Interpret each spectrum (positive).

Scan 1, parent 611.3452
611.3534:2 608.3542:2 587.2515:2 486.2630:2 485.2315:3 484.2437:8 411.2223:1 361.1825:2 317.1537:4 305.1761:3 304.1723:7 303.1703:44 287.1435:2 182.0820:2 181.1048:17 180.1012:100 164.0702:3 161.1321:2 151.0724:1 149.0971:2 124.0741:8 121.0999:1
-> Ion C33H47N4O7+, likely [M+H]+ of C33H46N4O7; structure open. Retention 4.5 min.
Peak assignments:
  180.1012 = C10H14NO2+
  303.1703 = C17H23N2O3+
  484.2437 = C26H34N3O6+

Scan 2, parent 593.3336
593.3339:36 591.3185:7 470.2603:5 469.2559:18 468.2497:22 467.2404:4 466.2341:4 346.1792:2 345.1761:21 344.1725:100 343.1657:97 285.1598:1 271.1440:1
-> Ion C33H45N4O6+, likely [M+H]+ of C33H44N4O6; structure open. Retention 4.1 min.
Chance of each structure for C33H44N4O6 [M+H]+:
  CCC1=C(C)C(Cc2[nH]c(C=C3N=C(CC4NC(=O)C(C)C4CC)C(C)=C3CCC(=O)O)c(CCC(=O)O)c2C)NC1=O (in silico) 0.16
  not listed 0.84
Peak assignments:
  343.1657 = C19H23N2O4+
  344.1725 = C19H24N2O4+•
  593.3339 = precursor

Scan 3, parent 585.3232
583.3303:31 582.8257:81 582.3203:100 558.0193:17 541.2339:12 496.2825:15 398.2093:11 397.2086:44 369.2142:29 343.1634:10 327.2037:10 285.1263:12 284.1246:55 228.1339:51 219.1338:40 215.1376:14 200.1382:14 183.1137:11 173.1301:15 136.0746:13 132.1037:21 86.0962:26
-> By mass alone: 86.0962 C5H12N+. Possible markers: 86.0962 (leucine or isoleucine immonium). Retention 4.0 min.

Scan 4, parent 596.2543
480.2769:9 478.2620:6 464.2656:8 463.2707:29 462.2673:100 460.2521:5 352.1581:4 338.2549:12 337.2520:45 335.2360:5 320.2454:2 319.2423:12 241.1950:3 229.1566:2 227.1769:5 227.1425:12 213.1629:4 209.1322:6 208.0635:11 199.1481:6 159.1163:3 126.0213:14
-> Tentatively 3-Sulfocholyltaurine, CC(CCC(=O)NCCS(=O)(=O)O)C1CCC2C3C(O)CC4CC(OS(=O)(=O)O)CCC4(C)C3CC(O)C12C or a related isomer (C26H45NO10S2, [M+H]+). Class: Steroids and steroid derivatives. Retention 3.8 min.
Chance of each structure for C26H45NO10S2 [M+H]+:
  3-Sulfocholyltaurine, CC(CCC(=O)NCCS(=O)(=O)O)C1CCC2C3C(O)CC4CC(OS(=O)(=O)O)CCC4(C)C3CC(O)C12C 0.40
  CC(CCC(=O)NCCS(=O)(=O)O)C1CCC2C3C(OS(=O)(=O)O)CC4CC(O)CCC4(C)C3CC(O)C12C 0.13
  CC(CCC(=O)NCCS(=O)(=O)O)C1CCC2C3C(OS(=O)(=O)O)C(O)C4CC(O)CCC4(C)C3CCC12C 0.06
  not listed 0.41
Peak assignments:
  126.0213 = C2H8NO3S+
  199.1481 = C15H19+
  208.0635 = C7H14NO4S+
  209.1322 = C16H17+
  213.1629 = C16H21+
  227.1425 = C16H19O+
  319.2423 = C24H31+
  335.2360 = C24H31O+
  337.2520 = C24H33O+
  464.2656 = C22H42NO7S+
  478.2620 = C22H40NO10+
  480.2769 = C22H42NO10+

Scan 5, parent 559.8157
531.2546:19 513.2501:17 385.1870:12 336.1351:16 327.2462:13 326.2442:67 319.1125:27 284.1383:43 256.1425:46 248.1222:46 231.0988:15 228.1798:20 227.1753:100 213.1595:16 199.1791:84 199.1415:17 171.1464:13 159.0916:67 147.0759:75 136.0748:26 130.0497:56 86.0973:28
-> By mass alone: 159.0916 C10H11N2+, 147.0759 C5H11N2O3+, 130.0497 C5H8NO3+. Possible markers: 159.0916 (tryptophan immonium). Retention 4.1 min.

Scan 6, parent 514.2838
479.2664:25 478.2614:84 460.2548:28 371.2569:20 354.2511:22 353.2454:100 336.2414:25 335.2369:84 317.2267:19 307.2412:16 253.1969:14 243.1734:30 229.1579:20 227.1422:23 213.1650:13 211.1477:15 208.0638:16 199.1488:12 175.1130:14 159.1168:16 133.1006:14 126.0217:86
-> [M+H]+ of C26H43NO7S; best candidate, uncertain: 7-oxo-taurodeoxycholate, CC(CCC(=O)NCCS(=O)(=O)O)C1CCC2C3C(=O)CC4CC(O)CCC4(C)C3CC(O)C12C. Retention 4.1 min.
Chance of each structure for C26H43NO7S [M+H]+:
  7-oxo-taurodeoxycholate, CC(CCC(=O)NCCS(=O)(=O)O)C1CCC2C3C(=O)CC4CC(O)CCC4(C)C3CC(O)C12C 0.67
  not listed 0.33
Peak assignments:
  126.0217 = C2H8NO3S+
  133.1006 = C10H13+
  159.1168 = C12H15+
  208.0638 = C7H14NO4S+
  211.1477 = C16H19+
  227.1422 = C16H19O+
  229.1579 = C16H21O+
  243.1734 = C17H23O+
  253.1969 = C16H29S+
  307.2412 = C23H31+
  317.2267 = C24H29+
  335.2369 = C24H31O+
  353.2454 = C24H33O2+
  371.2569 = C24H35O3+
  478.2614 = C26H40NO5S+

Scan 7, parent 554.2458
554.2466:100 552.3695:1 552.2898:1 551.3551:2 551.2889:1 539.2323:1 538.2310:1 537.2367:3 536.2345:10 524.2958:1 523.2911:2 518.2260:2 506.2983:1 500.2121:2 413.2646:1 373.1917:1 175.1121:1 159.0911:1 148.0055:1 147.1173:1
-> Mass differences fit H2O to 536.2345, 3 H2O to 500.2121. By mass alone: 159.0911 C10H11N2+. Retention 4.4 min.

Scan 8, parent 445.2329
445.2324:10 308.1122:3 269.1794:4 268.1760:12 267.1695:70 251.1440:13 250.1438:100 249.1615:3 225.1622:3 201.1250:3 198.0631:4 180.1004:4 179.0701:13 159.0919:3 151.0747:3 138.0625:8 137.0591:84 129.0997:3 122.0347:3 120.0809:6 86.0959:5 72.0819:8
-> [M+H]+ of C24H32N2O6; best candidate, uncertain: JBIR-94, COc1cc(CCC(=O)NCCCCNC(=O)CCc2ccc(O)c(OC)c2)ccc1O. Retention 3.7 min.
Chance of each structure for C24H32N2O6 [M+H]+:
  JBIR-94, COc1cc(CCC(=O)NCCCCNC(=O)CCc2ccc(O)c(OC)c2)ccc1O 0.66
  not listed 0.34
Peak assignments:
  86.0959 = C5H12N+
  120.0809 = C8H10N+
  137.0591 = C8H9O2+
  179.0701 = C10H11O3+
  250.1438 = C14H20NO3+
  267.1695 = C14H23N2O3+
  268.1760 = C11H26NO6+
  445.2324 = precursor

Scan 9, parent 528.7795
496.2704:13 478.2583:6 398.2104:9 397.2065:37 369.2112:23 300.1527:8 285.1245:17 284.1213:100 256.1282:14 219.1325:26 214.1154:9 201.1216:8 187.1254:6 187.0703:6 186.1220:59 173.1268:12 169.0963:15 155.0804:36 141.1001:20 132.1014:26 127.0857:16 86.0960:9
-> By mass alone: 132.1014 C6H14NO2+, 86.0960 C5H12N+. Retention 3.7 min.

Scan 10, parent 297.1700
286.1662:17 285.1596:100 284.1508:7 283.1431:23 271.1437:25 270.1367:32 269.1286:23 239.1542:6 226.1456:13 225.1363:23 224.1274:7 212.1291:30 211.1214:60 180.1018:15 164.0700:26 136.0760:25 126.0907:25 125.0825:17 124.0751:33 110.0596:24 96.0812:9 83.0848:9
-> By mass alone: 136.0760 C8H10NO+, 110.0596 C6H8NO+, 96.0812 C6H10N+, 83.0848 C6H11+. Possible markers: 136.0760 (tyrosine immonium). Retention 4.1 min.

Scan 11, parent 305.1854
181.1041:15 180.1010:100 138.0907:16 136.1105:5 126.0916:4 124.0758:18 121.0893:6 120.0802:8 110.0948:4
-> Tentative formulas, best first: C17H25N2O3+ 0.63. The first would be C17H24N2O3 as [M+H]+. Under C17H25N2O3+: main product ions: 180.1010 C10H14NO2+, 138.0907 C8H12NO+, 126.0916 C7H12NO+, 124.0758 C7H10NO+, 120.0802 C8H10N+. Retention 3.6 min.

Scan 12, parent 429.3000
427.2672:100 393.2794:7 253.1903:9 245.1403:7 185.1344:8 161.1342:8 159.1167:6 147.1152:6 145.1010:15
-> Tentative composition C27H41O4+. Much of the strong signal is not assigned to this ion. Retention 4.6 min.

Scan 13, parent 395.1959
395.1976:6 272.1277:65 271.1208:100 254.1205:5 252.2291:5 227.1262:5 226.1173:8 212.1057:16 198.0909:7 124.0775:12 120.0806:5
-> Tentative composition C23H27N2O4+. Retention 4.0 min.
Peak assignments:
  120.0806 = C8H10N+
  198.0909 = C13H12NO+
  212.1057 = C14H14NO+
  227.1262 = C12H19O4+
  271.1208 = C16H17NO3+•
  272.1277 = C16H18NO3+
  395.1976 = precursor

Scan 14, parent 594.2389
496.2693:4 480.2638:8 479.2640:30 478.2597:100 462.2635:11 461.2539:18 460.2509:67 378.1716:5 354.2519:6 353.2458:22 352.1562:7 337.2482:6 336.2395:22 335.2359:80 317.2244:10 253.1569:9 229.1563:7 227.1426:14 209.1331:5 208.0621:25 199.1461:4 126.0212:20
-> Ion C26H44NO10S2+, likely [M+H]+ of C26H43NO10S2; structure open. Class: Steroids and steroid derivatives. Retention 3.8 min.
Chance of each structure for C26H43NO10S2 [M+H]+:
  CC(CCC(=O)NCCS(=O)(=O)O)C1CCC2C3C(=O)CC4CC(OS(=O)(=O)O)CCC4(C)C3CC(O)C12C (in silico) 0.04
  CC(CCC(=O)NCCS(=O)(=O)O)C1CCC2C3C(OS(=O)(=O)O)CC4CC(=O)CCC4(C)C3CC(O)C12C (in silico) 0.03
  CC(CCC(=O)NCCS(=O)(=O)O)C1CCC2C3C(O)CC4CC(=O)CCC4(C)C3CC(OS(=O)(=O)O)C12C (in silico) 0.03
  not listed 0.90
Peak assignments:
  126.0212 = C2H8NO3S+
  227.1426 = C16H19O+
  253.1569 = C18H21O+
  317.2244 = C24H29+
  335.2359 = C24H31O+
  352.1562 = C18H26NO4S+
  353.2458 = C24H33O2+
  378.1716 = C20H28NO4S+
  460.2509 = C22H38NO9+

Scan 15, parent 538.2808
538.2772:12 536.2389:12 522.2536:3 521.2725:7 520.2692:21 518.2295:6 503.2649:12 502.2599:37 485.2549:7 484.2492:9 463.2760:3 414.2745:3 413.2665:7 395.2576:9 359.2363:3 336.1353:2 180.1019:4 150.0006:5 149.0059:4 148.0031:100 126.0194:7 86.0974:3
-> Ion C26H45NNaO7S+, likely [M+Na]+ of C26H45NO7S; structure open. Class: Steroids and steroid derivatives. Retention 4.0 min.
Chance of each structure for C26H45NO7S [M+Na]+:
  taurohyocholic acid, CC(CCC(=O)NCCS(=O)(=O)O)C1CCC2C3C(O)C(O)C4CC(O)CCC4(C)C3CCC12C 0.30
  CC(CCC(=O)NCCS(=O)(=O)O)C1CCC2C3C(O)CC4CC(O)CCC4(C)C3C(O)CC12C 0.04
  CC(CCC(=O)NCCS(=O)(=O)O)C1CCC2C3CC(O)C4CC(O)CCC4(C)C3CC(O)C12C 0.04
  not listed 0.62
Peak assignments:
  180.1019 = C10H14NO2+
  395.2576 = C21H40NaO3S+
  413.2665 = C24H38NaO4+
  520.2692 = C26H43NNaO6S+
  538.2772 = precursor

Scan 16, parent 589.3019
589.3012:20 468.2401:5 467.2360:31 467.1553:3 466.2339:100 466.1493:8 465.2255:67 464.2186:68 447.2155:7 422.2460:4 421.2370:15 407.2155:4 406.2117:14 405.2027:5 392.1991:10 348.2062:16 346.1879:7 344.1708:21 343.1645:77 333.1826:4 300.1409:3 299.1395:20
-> Ion C33H41N4O6+, likely [M+H]+ of C33H40N4O6; structure open. Retention 4.6 min.
Chance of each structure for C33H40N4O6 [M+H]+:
  CC=C1C(=CC2=NC(=Cc3[nH]c(CC4NC(=O)C(CC)=C4C)c(C)c3CCC(=O)O)C(CCC(=O)O)=C2C)NC(=O)C1C (in silico) 0.13
  not listed 0.87
Peak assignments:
  299.1395 = C17H19N2O3+
  343.1645 = C19H23N2O4+
  348.2062 = C22H26N3O+
  392.1991 = C28H26NO+
  405.2027 = C21H29N2O6+
  406.2117 = C24H28N3O3+
  447.2155 = C28H31O5+
  465.2255 = C28H33O6+
  589.3012 = precursor

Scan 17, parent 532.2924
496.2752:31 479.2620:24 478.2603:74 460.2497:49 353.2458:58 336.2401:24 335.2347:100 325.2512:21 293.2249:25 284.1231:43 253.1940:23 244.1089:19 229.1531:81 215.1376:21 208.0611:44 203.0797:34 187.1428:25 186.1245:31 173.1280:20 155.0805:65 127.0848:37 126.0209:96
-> Composition C26H46NO8S+; not identified further. A better scan would help confirm this. Retention 3.7 min.

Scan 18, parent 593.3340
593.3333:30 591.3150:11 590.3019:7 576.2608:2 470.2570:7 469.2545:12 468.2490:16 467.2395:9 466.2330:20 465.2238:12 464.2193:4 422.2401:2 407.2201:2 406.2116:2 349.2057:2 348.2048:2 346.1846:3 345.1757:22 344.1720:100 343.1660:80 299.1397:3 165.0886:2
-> Ion C33H45N4O6+, likely [M+H]+ of C33H44N4O6; structure open. Retention 4.6 min.
Chance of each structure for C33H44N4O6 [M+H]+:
  CCC1=C(C)C(=O)NC1CC1=NC(=Cc2[nH]c(CC3NC(=O)C(CC)C3C)c(C)c2CCC(=O)O)C(CCC(=O)O)=C1C (in silico) 0.12
  CCC=C(C)C(Cc1[nH]c(C=C2N=C(CC3NC(=O)C(C)=C3CC)C(C)=C2CCC(=O)O)c(CCC(=O)O)c1C)NC=O 0.04
  not listed 0.84
Peak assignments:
  343.1660 = C22H21N3O+•
  344.1720 = C19H24N2O4+•
  464.2193 = C31H30NO3+
  466.2330 = C26H32N3O5+
  468.2490 = C26H34N3O5+
  469.2545 = C26H35N3O5+•
  593.3333 = precursor

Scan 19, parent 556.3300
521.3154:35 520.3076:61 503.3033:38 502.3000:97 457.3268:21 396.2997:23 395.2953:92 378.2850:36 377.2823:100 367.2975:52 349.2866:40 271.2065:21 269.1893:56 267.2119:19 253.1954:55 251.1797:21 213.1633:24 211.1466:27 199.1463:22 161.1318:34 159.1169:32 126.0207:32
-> Ion C29H50NO7S+, likely [M+H]+ of C29H49NO7S; structure open. Retention 4.6 min.
Chance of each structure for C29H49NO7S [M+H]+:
  CC(=CCCC(C)C1CCC2C3C(O)C(O)C4CC(O)CCC4(C)C3CCC12C)C(=O)NCCS(=O)(=O)O (in silico) 0.07
  CC(CCCC(C)C1CCC2C3C(=O)CC4CC(O)CCC4(C)C3CC(O)C12C)C(=O)NCCS(=O)(=O)O (in silico) 0.03
  not listed 0.90
Peak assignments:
  126.0207 = C2H8NO3S+
  159.1169 = C12H15+
  161.1318 = C12H17+
  211.1466 = C16H19+
  213.1633 = C16H21+
  251.1797 = C19H23+
  253.1954 = C19H25+
  269.1893 = C19H25O+
  349.2866 = C26H37+
  367.2975 = C26H39O+
  377.2823 = C27H37O+
  520.3076 = C29H46NO5S+
  521.3154 = C29H47NO5S+•

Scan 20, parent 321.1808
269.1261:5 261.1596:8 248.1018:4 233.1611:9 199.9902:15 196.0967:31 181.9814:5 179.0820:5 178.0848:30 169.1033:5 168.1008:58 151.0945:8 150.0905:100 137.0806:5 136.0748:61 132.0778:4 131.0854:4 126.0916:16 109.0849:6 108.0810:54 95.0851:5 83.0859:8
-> Ion C17H25N2O4+, likely [M+H]+ of C17H24N2O4; structure open. Retention 3.9 min.
Peak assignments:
  83.0859 = C6H11+
  95.0851 = C7H11+
  108.0810 = C7H10N+
  126.0916 = C7H12NO+
  131.0854 = C10H11+
  136.0748 = C8H10NO+
  150.0905 = C9H12NO+
  168.1008 = C9H14NO2+
  179.0820 = C9H11N2O2+
  196.0967 = C10H14NO3+
  261.1596 = C15H21N2O2+

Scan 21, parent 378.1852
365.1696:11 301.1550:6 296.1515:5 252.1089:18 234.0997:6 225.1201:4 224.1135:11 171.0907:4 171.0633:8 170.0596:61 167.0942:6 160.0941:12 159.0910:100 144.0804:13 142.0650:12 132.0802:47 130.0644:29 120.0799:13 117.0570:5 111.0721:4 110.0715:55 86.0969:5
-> By mass alone: 159.0910 C10H11N2+, 144.0804 C10H10N+, 142.0650 C10H8N+, 132.0802 C9H10N+, 130.0644 C9H8N+, 120.0799 C8H10N+. Possible markers: 159.0910 (tryptophan immonium), 130.0644 (indole methylene). Tentative formulas, best first: C19H28N3O3S+ 0.11. Retention 3.6 min.

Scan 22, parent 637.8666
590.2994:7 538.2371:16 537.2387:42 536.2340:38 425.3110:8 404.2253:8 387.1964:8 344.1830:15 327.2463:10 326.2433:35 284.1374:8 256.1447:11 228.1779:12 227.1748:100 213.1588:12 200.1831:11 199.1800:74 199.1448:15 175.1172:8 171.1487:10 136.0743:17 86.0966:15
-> By mass alone: 171.1487 C9H19N2O+, 86.0966 C5H12N+. Retention 3.9 min.

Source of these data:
Sample origin: Mus musculus
Mass spectrometer: impact
Preparation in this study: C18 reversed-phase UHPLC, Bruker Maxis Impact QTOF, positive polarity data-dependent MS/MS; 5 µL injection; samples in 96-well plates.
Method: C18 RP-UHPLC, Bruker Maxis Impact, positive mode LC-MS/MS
